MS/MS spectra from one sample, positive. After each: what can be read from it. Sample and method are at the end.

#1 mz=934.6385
ions = {83.0495: (33, "C5H7O+"), 107.0492: (54, "C7H7O+ hydroxybenzyl"), 149.0589: (24, "C9H9O2+"), 163.1112: (100, "C11H15O+"), 205.1222: (8, "C13H17O2+"), 219.1732: 66, 267.1218: (5, "C14H19O5+"), 415.1733: 75, 471.2363: (56, "C27H35O7+"), 527.2995: (66, "C31H43O7+"), 563.2252: 16, 581.2370: (5, "C32H37O10+"), 583.3620: (7, "C35H51O7+"), 619.2859: 7, 637.2967: 18, 639.4232: 6, 675.3491: 16, 693.3623: (35, "C40H53O10+"), 731.4147: 23, 749.4243: (29, "C44H61O10+"), 850.2853: 4}
Result: [M+NH4]+ of C56H84O10, probably CC(C)(C)c1cc(CCC(=O)OCC(CO)(COC(=O)CCc2cc(C(C)(C)C)c(O)c(C(C)(C)C)c2)COC(=O)CCc2cc(C(C)(C)C)c(O)c(C(C)(C)C)c2)cc(C(C)(C)C)c1O. Retention time: 4.1 min.
Possible structures for C56H84O10 [M+NH4]+ (probability): CC(C)(C)c1cc(CCC(=O)OCC(CO)(COC(=O)CCc2cc(C(C)(C)C)c(O)c(C(C)(C)C)c2)COC(=O)CCc2cc(C(C)(C)C)c(O)c(C(C)(C)C)c2)cc(C(C)(C)C)c1O (75%); other (25%)

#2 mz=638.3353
ions = {57.0705: (22, "C4H9+"), 147.1169: (10, "C11H15+"), 159.0803: (9, "C11H11O+"), 175.0151: (5, "C6H8O4P+"), 215.1427: (11, "C15H19O+"), 223.0512: (66, "C11H12O3P+"), 241.0617: (11, "C11H14O4P+"), 243.1740: (6, "C17H23O+"), 271.2046: 18, 279.1136: 38, 297.1243: (5, "C15H22O4P+"), 335.1757: (15, "C12H33O6P2+"), 397.0598: (7, "C17H19O7P2+"), 453.1207: 26, 509.1836: (53, "C25H35O7P2+"), 565.2471: (23, "C29H43O7P2+ loss of C4H11N"), 621.3093: (100, "C33H51O7P2+ loss of NH3")}
Result: Tentatively CC(C)(C)c1ccc(OP2OCC3(CO2)COP(=O)(Oc2ccc(C(C)(C)C)cc2C(C)(C)C)OC3)c(C(C)(C)C)c1 (C33H50O7P2, [M+NH4]+). Retention time: 3.8 min.
Possible structures for C33H50O7P2 [M+NH4]+ (probability): CC(C)(C)c1ccc(OP2OCC3(CO2)COP(=O)(Oc2ccc(C(C)(C)C)cc2C(C)(C)C)OC3)c(C(C)(C)C)c1 (55%); other (45%)

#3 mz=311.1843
ions = {57.0706: (20, "C4H9+"), 69.0704: (10, "C5H9+"), 85.1014: (5, "C6H13+"), 95.0857: (6, "C7H11+"), 101.0865: 5, 107.8752: 4, 109.1013: (5, "C8H13+"), 118.9241: 5, 153.0541: (21, "C8H9O3+"), 181.0491: (6, "C9H9O4+"), 209.1167: (100, "C12H17O3+"), 237.1105: 68, 239.2360: 7, 255.1216: 23, 293.1751: (10, "C17H25O4+ loss of H2O"), 311.1826: (10, "precursor")}
Result: C17H27O5+; most likely C17H26O5 as [M+H]+. No structure assigned. Retention time: 3.8 min.

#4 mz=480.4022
ions = {73.0290: (4, "C3H5O2+"), 89.0599: 5, 156.1379: (4, "C9H18NO+"), 174.1485: (46, "C9H20NO2+"), 206.7971: 6, 206.8142: 31, 227.7841: 4, 250.9880: 4, 312.3417: 4, 480.4027: (100, "precursor")}
Result: C27H55NNaO4+; most likely C27H55NO4 as [M+Na]+. No structure assigned. Class: Fatty Acyls. This ion alone may not settle the call. Retention time: 3.8 min.

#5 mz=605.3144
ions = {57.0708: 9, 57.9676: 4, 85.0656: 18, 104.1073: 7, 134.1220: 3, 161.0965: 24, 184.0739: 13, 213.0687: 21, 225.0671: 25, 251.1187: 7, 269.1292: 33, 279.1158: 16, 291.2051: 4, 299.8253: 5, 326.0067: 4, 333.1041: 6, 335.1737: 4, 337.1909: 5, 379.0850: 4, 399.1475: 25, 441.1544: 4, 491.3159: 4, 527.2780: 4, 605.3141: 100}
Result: By mass alone: 104.1073 C5H14NO+, 85.0656 C5H9O+. Often a marker: 104.1073 (choline); isomers are possible. No confident formula. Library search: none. Retention time: 3.8 min.

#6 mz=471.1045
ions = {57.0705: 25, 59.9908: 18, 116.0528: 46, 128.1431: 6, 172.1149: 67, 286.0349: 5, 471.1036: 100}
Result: Probably not a sample metabolite as such: aluminium adduct ion, AlC17H25O12Na+. Retention time: 4.0 min.

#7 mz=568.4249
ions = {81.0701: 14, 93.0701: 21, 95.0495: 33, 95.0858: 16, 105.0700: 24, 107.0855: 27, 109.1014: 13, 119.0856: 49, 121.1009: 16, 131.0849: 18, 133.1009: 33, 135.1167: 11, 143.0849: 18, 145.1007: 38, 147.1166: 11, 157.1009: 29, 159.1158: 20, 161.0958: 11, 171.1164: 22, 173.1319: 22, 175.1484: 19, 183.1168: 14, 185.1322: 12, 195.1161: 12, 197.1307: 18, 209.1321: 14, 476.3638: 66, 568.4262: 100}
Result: By mass alone: 173.1319 C13H17+, 171.1164 C13H15+, 157.1009 C12H13+, 147.1166 C11H15+, 145.1007 C11H13+, 135.1167 C10H15+, 133.1009 C10H13+, 121.1009 C9H13+, 119.0856 C9H11+, 109.1014 C8H13+, 107.0855 C8H11+, 105.0700 C8H9+, 95.0858 C7H11+, 95.0495 C6H7O+, 93.0701 C7H9+, 81.0701 C6H9+. No confident formula. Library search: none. Retention time: 3.6 min.

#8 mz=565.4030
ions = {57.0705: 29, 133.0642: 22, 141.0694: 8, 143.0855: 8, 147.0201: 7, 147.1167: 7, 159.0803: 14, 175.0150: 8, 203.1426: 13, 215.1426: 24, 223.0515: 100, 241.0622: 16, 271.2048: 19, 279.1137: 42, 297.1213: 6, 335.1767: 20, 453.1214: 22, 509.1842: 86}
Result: Composition C40H53O2+; not identified further. A better scan would help confirm this. Some main peaks are unassigned, so the spectrum may be mixed. Retention time: 3.8 min.

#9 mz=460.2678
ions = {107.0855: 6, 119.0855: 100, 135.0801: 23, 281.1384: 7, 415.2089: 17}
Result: Formula candidates: C26H38NO6+ (score 0.72, explains 65%). If C26H38NO6+: fragments: 281.1384 C15H21O5+, 135.0801 C9H11O+, 119.0855 C9H11+, 107.0855 C8H11+. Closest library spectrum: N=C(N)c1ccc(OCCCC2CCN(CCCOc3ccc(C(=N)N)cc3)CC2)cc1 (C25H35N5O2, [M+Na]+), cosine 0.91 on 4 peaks; too weak to name it. Retention time: 3.7 min.

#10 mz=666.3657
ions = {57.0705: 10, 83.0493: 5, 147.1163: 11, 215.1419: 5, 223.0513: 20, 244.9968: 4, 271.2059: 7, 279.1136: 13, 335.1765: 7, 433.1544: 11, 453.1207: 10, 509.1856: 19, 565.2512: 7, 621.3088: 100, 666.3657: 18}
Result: Losses from the precursor: C2H7N to 621.3088. By mass alone: 147.1163 C11H15+, 57.0705 C4H9+. No confident formula. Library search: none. Retention time: 3.8 min.

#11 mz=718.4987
ions = {86.0968: (15, "C5H12N+"), 124.9992: (7, "C2H6O4P+"), 184.0728: (100, "C5H15NO4P+"), 718.4952: (11, "precursor")}
Result: Ion formula probably C38H73NO9P+. A better scan would help confirm this. Retention time: 3.7 min.

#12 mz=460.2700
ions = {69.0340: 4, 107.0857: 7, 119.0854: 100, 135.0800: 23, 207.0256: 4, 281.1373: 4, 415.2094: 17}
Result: By mass alone: 119.0854 C9H11+, 107.0857 C8H11+. No confident formula. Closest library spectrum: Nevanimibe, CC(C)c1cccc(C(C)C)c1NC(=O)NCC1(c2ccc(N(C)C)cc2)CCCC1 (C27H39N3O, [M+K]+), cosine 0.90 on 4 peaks; too weak to name it. Retention time: 4.1 min.

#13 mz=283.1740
ions = {89.0600: (100, "C4H9O2+"), 133.0854: (55, "C6H13O3+"), 145.8303: 4, 177.1123: (7, "C8H17O4+"), 180.9680: 5, 208.8515: 6, 208.8710: 10, 283.1744: (6, "precursor")}
Result: [M+H]+ of C12H26O7; probably Hexaethylene glycol, OCCOCCOCCOCCOCCOCCO or a near isomer. Retention time: 3.7 min.
Possible structures for C12H26O7 [M+H]+ (probability): Hexaethylene glycol, OCCOCCOCCOCCOCCOCCO (46%); other (54%)

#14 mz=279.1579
ions = {57.0704: (5, "C4H9+"), 67.0547: (9, "C5H7+"), 81.0701: (16, "C6H9+"), 95.0856: (11, "C7H11+"), 109.1009: (4, "C8H13+"), 149.0229: (100, "C8H5O3+"), 219.0561: 17, 223.0513: 8}
Result: [M+H]+ of C16H22O4; a weak lead is Dibutyl phthalate, CCCCOC(=O)c1ccccc1C(=O)OCCCC or something close to it. A better scan would help confirm this. Retention time: 3.7 min.
Possible structures for C16H22O4 [M+H]+ (probability): Dibutyl phthalate, CCCCOC(=O)c1ccccc1C(=O)OCCCC (63%); Diisobutyl phthalate, CC(C)COC(=O)c1ccccc1C(=O)OCC(C)C (7%); other (30%)

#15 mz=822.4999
ions = {152.0065: (5, "C3H3N3NaO3+"), 203.1427: (15, "C14H19O+"), 219.1737: (94, "C15H23O+"), 343.1624: (6, "C17H24N2NaO4+"), 386.1671: 100, 604.3346: (24, "C33H47N3NaO6+"), 822.4998: (79, "precursor")}
Result: Ion formula probably C48H69N3NaO7+. Retention time: 3.6 min.
Possible structures for C48H69N3O7 [M+Na]+ (probability): CC(C)(C)c1cc(Cn2c(=O)n(Cc3cc(C(C)(C)C)c(O)c(C(C)(C)C)c3)c(=O)n(Cc3cc(C(C)(C)C)c(O)c(C(C)(C)CO)c3)c2=O)cc(C(C)(C)C)c1O (in silico) (6%); CC(C)(C)c1cc(Cn2c(=O)n(Cc3cc(C(C)(C)C)c(O)c(C(C)(C)C)c3)c(=O)n(C(O)c3cc(C(C)(C)C)c(O)c(C(C)(C)C)c3)c2=O)cc(C(C)(C)C)c1O (in silico) (5%); CC(C)(C)c1cc(Cn2c(=O)n(Cc3cc(C(C)(C)C)c(O)c(C(C)(C)C)c3)c(=O)n(Cc3cc(C(C)(C)C)c(O)c(C(C)(C)C)c3O)c2=O)cc(C(C)(C)C)c1O (in silico) (4%); other (85%)

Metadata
Species: Homo sapiens
MS platform: Q-Exactive HF
This injection: treatment: before mindfulness training (control); time: before training
Title: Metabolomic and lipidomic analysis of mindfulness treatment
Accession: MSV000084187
